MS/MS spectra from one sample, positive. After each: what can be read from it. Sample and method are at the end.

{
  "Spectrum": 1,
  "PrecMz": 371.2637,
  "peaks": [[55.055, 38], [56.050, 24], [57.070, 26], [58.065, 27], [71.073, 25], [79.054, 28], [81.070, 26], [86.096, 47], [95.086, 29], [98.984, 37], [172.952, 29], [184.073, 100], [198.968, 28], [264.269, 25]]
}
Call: Fragments with one fitting formula: 95.086 C7H11+, 86.096 C5H12N+, 81.070 C6H9+, 79.054 C6H7+, 58.065 C3H8N+, 57.070 C4H9+, 56.050 C3H6N+, 55.055 C4H7+. No confident formula. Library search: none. Retention time: 707 s.

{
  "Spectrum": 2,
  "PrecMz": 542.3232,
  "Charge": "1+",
  "peaks": [[56.050, 8, "C3H6N+"], [58.065, 6, "C3H8N+"], [60.081, 29, "C3H10N+"], [67.054, 7, "C5H7+"], [71.073, 33], [86.096, 49, "C5H12N+"], [91.054, 5, "C7H7+"], [98.984, 26], [104.107, 100, "C5H14NO+"], [125.000, 18], [146.982, 6, "C2H5NaO4P+"], [184.073, 97], [185.077, 4], [542.324, 51, "C26H50NNaO7P+ precursor"]]
}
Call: Tentative composition C26H50NNaO7P+. This ion alone may not settle the call. Confidence 0.89. Retention time: 711 s.

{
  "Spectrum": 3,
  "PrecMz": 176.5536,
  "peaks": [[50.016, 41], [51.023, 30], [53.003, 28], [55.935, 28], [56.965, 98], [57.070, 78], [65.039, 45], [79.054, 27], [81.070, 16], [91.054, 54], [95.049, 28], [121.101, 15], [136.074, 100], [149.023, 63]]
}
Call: No confident formula. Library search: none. Retention time: 789 s.

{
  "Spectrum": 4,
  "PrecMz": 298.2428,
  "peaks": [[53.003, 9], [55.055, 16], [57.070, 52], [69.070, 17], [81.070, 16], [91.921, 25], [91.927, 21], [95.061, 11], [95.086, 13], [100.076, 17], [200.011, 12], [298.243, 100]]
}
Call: Fragments with one fitting formula: 95.086 C7H11+, 81.070 C6H9+, 69.070 C5H9+, 57.070 C4H9+, 55.055 C4H7+. No confident formula. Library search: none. Retention time: 890 s.

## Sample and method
Sample origin: Homo sapiens
Mass spectrometer: Q Exactive
Study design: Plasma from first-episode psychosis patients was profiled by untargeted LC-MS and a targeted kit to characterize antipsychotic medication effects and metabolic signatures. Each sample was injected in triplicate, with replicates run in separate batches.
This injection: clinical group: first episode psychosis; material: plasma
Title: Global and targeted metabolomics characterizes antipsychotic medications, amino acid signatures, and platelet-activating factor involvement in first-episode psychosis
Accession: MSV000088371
